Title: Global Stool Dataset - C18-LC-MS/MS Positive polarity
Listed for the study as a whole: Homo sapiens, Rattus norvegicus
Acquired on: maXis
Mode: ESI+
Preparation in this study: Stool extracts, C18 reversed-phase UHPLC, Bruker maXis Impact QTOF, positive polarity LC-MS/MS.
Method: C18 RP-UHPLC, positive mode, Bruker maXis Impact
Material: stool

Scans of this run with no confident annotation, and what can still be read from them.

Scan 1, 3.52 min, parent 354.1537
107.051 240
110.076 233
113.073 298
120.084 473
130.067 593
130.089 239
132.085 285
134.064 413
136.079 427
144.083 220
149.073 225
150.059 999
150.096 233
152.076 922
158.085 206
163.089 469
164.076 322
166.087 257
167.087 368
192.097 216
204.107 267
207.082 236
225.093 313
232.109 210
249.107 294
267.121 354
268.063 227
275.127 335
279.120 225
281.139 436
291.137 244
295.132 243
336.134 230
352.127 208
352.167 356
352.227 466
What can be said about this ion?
Mass differences fit C2H5NO2 to 279.120.

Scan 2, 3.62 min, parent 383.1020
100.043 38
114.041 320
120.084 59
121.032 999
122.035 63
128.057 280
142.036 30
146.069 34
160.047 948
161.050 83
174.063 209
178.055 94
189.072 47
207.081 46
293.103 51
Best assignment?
Ranked ion formulas (unconfirmed): C18H18F3N2O2S+, score 0.23.

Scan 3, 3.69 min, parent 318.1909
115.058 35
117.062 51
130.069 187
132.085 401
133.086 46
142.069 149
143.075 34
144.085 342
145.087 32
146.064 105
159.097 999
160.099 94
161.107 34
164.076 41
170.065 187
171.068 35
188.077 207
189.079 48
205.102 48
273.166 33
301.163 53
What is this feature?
Best ion formula, uncertain: C15H28NO6+. The call may need more than this one scan. Much of the strong signal is not assigned to this ion.
